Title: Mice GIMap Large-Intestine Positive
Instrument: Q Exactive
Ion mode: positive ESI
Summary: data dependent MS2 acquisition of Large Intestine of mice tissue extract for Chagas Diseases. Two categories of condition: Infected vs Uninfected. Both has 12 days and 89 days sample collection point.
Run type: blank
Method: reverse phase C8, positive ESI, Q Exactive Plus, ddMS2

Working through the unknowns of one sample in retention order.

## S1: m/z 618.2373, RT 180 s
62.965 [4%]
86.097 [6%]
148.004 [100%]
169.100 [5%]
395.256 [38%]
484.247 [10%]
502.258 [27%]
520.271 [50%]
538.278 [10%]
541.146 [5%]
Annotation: Tentatively 3-Sulfocholyltaurine, CC(CCC(=O)NCCS(=O)(=O)O)C1CCC2C3C(O)CC4CC(OS(=O)(=O)O)CCC4(C)C3CC(O)C12C or a related isomer (C26H45NO10S2, [M+Na]+). Class: Steroids and steroid derivatives.
Assigned peaks: 520.271 = C26H43NNaO6S+ (H2O4S lost); 169.100 = C13H13+; 148.004 = C2H7NNaO3S+; 86.097 = C5H12N+
Candidates for C26H45NO10S2 [M+Na]+, with the chance of each: 3-Sulfocholyltaurine, CC(CCC(=O)NCCS(=O)(=O)O)C1CCC2C3C(O)CC4CC(OS(=O)(=O)O)CCC4(C)C3CC(O)C12C, p=0.07; CC(CCC(=O)NCCS(=O)(=O)O)C1CCC2C3C(OS(=O)(=O)O)CC4CC(O)CCC4(C)C3CC(O)C12C, p=0.07; CC(CCC(=O)NCCS(=O)(=O)O)C1CCC2C3C(OS(=O)(=O)O)C(O)C4CC(O)CCC4(C)C3CCC12C, p=0.07; none of these, p=0.79

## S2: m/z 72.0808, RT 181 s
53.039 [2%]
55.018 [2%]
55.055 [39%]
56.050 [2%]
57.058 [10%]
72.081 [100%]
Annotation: The ion is C4H10N+.
Assigned peaks: 72.081 = C4H10N+ precursor; 56.050 = C3H6N+ (CH4 lost); 55.055 = C4H7+ (NH3 lost)

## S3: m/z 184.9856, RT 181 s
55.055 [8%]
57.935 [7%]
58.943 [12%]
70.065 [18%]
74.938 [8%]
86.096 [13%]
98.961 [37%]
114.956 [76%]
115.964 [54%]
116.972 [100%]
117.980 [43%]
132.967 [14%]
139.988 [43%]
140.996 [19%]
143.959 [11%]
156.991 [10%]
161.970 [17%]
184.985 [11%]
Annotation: Reads as inorganic or metal-containing ion.

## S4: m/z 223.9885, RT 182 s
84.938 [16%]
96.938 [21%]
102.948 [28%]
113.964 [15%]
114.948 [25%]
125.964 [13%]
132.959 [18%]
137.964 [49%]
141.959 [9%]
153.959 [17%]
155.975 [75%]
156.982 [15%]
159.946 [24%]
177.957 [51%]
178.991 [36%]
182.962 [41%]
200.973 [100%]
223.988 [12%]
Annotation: Reads as inorganic or metal-containing ion.

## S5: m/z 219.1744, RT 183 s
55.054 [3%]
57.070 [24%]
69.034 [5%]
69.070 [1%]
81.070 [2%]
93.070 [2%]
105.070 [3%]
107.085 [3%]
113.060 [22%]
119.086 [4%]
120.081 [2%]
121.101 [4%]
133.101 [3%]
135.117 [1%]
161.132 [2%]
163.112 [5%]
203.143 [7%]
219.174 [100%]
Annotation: [M+H-H2O]+ of C15H24O2; best candidate, uncertain: 3,5-Di-tert-butyl-4-hydroxybenzyl alcohol, CC(C)(C)c1cc(CO)cc(C(C)(C)C)c1O.
Assigned peaks: 219.174 = C15H23O+ precursor; 203.143 = C14H19O+ (CH4 lost); 163.112 = C11H15O+ (C4H8 lost); 161.132 = C12H17+ (C3H6O lost); 135.117 = C10H15+ (C5H8O lost); 133.101 = C10H13+ (C5H10O lost); 121.101 = C9H13+ (C6H10O lost); 119.086 = C9H11+; 107.085 = C8H11+; 105.070 = C8H9+; 93.070 = C7H9+; 81.070 = C6H9+; 69.070 = C5H9+; 69.034 = C4H5O+; 57.070 = C4H9+; 55.054 = C4H7+
Candidates, with the chance of each: 3,5-Di-tert-butyl-4-hydroxybenzyl alcohol, CC(C)(C)c1cc(CO)cc(C(C)(C)C)c1O as [M+H-H2O]+, p=0.59; 3,5-Di-tert-butylbenzaldehyde, CC(C)(C)c1cc(C=O)cc(C(C)(C)C)c1 as [M+H]+, p=0.07; none of these, p=0.34

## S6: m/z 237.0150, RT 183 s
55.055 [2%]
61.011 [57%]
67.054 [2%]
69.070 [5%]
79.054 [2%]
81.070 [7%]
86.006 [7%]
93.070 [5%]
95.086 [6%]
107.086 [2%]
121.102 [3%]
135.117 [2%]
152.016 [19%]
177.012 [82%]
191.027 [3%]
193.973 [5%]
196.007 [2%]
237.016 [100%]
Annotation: [M+H]+ of C10H8N2OS2; best candidate, uncertain: 2-(4,5-dihydro-1,3-thiazol-2-yl)-1,3-benzothiazol-6-ol, Oc1ccc2nc(C3=NCCS3)sc2c1. Class: Benzothiazoles.
Assigned peaks: 237.016 = C10H9N2OS2+ precursor; 177.012 = C8H5N2OS+ (C2H4S lost); 152.016 = C7H6NOS+ (C3H3NS lost); 86.006 = C3H4NS+; 61.011 = C2H5S+
Candidates for C10H8N2OS2 [M+H]+, with the chance of each: 2-(4,5-dihydro-1,3-thiazol-2-yl)-1,3-benzothiazol-6-ol, Oc1ccc2nc(C3=NCCS3)sc2c1, p=0.52; 2-(4,5-dihydro-1,3-thiazol-2-yl)-1,2-benzothiazol-3-one, O=c1c2ccccc2sn1C1=NCCS1, p=0.04; 2-(4,5-dihydro-1,3-thiazol-2-yl)-1,3-benzothiazol-4-ol, Oc1cccc2sc(C3=NCCS3)nc12, p=0.04; none of these, p=0.40

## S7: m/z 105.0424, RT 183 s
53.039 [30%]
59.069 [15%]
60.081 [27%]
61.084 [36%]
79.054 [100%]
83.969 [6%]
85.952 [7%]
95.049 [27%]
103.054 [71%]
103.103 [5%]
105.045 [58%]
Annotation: The ion is C4H6N2Na+. This ion alone may not settle the call.

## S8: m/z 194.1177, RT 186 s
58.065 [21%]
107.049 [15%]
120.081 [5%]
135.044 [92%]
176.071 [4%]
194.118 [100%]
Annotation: [M]+ of C11H16NO2; best candidate, uncertain: (4-carboxyphenyl)methyl-trimethylazanium, C[N+](C)(C)Cc1ccc(C(=O)O)cc1.
Assigned peaks: 194.118 = C11H16NO2+ precursor; 135.044 = C8H7O2+ (C3H9N lost); 120.081 = C8H10N+ (C3H6O2 lost); 107.049 = C7H7O+ (C4H9NO lost); 58.065 = C3H8N+
Candidates for C11H16NO2 [M]+, with the chance of each: (4-carboxyphenyl)methyl-trimethylazanium, C[N+](C)(C)Cc1ccc(C(=O)O)cc1, p=0.57; (3-carboxyphenyl)methyl-trimethylazanium, C[N+](C)(C)Cc1cccc(C(=O)O)c1, p=0.06; none of these, p=0.37

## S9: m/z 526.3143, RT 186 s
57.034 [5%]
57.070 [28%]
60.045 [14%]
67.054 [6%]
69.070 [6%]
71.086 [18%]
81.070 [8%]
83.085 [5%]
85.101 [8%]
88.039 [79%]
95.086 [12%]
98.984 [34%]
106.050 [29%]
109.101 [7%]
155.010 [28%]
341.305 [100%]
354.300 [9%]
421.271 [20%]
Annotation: Tentatively the lipid LPS 18:0 (C24H48NO9P, [M+H]+).
Assigned peaks: 421.271 = C21H42O6P+; 354.300 = C21H40NO3+; 341.305 = C21H41O3+; 155.010 = C3H8O5P+; 109.101 = C8H13+; 106.050 = C3H8NO3+; 98.984 = H4O4P+; 95.086 = C7H11+; 88.039 = C3H6NO2+; 85.101 = C6H13+; 83.085 = C6H11+; 81.070 = C6H9+; 71.086 = C5H11+; 69.070 = C5H9+; 67.054 = C5H7+; 60.045 = C2H6NO+; 57.070 = C4H9+; 57.034 = C3H5O+

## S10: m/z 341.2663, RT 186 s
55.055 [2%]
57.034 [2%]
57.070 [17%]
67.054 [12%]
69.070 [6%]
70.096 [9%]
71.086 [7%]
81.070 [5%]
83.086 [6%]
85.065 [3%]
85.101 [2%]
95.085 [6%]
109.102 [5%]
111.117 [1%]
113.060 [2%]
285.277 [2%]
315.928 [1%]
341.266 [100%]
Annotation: Fragments with one fitting formula: 113.060 C6H9O2+, 111.117 C8H15+, 109.102 C8H13+, 95.085 C7H11+, 85.101 C6H13+, 85.065 C5H9O+, 83.086 C6H11+, 81.070 C6H9+, 71.086 C5H11+, 69.070 C5H9+, 67.054 C5H7+, 57.070 C4H9+, 57.034 C3H5O+, 55.055 C4H7+. No formula scored well. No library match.

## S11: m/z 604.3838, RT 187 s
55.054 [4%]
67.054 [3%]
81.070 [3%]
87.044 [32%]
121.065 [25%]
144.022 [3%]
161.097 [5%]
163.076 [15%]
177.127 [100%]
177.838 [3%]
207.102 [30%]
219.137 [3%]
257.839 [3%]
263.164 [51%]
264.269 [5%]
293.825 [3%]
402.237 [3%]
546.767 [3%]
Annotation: [M+NH4]+ of C34H50O8, probably Cc1cc(CCC(=O)OCCOCCOCCOC(=O)CCc2cc(C)c(O)c(C(C)(C)C)c2)cc(C(C)(C)C)c1O. Class: Benzene and substituted derivatives.
Assigned peaks: 264.269 = C18H34N+; 263.164 = C16H23O3+; 207.102 = C12H15O3+; 177.127 = C12H17O+; 163.076 = C10H11O2+; 161.097 = C11H13O+; 121.065 = C8H9O+; 87.044 = C4H7O2+; 55.054 = C4H7+
Candidates for C34H50O8 [M+NH4]+, with the chance of each: Cc1cc(CCC(=O)OCCOCCOCCOC(=O)CCc2cc(C)c(O)c(C(C)(C)C)c2)cc(C(C)(C)C)c1O, p=0.83; none of these, p=0.17

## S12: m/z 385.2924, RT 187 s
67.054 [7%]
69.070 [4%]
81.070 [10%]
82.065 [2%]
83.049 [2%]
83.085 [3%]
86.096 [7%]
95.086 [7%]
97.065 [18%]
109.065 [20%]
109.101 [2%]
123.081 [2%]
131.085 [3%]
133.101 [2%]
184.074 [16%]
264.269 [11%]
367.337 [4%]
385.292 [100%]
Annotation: Fragments with one fitting formula: 133.101 C10H13+, 131.085 C10H11+, 123.081 C8H11O+, 109.101 C8H13+, 109.065 C7H9O+, 97.065 C6H9O+, 95.086 C7H11+, 86.096 C5H12N+, 83.085 C6H11+, 83.049 C5H7O+, 82.065 C5H8N+, 81.070 C6H9+, 69.070 C5H9+, 67.054 C5H7+. No formula scored well. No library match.

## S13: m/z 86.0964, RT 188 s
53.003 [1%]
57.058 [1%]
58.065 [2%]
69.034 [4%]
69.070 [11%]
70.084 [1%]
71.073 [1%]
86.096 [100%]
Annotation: C5H12N+; most likely C5H11N as [M+H]+. No structure assigned.
Assigned peaks: 86.096 = C5H12N+ precursor; 69.070 = C5H9+ (NH3 lost); 58.065 = C3H8N+ (C2H4 lost)

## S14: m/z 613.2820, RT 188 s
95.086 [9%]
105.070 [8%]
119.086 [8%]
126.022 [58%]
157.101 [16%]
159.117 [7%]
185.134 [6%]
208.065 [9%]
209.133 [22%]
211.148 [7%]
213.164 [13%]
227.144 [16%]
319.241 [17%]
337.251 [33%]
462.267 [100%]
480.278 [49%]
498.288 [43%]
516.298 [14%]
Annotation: The ion is C26H49N2O10S2+.

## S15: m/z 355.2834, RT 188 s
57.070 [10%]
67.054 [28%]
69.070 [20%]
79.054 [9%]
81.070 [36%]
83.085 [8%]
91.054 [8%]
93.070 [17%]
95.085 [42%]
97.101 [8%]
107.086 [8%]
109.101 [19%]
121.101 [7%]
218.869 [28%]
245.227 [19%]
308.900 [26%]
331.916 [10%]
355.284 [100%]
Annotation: Ion formula probably C21H39O4+.
Assigned peaks: 355.284 = C21H39O4+ precursor; 245.227 = C18H29+; 121.101 = C9H13+; 109.101 = C8H13+; 107.086 = C8H11+; 97.101 = C7H13+; 95.085 = C7H11+; 93.070 = C7H9+; 91.054 = C7H7+; 83.085 = C6H11+; 81.070 = C6H9+; 79.054 = C6H7+; 69.070 = C5H9+; 67.054 = C5H7+; 57.070 = C4H9+
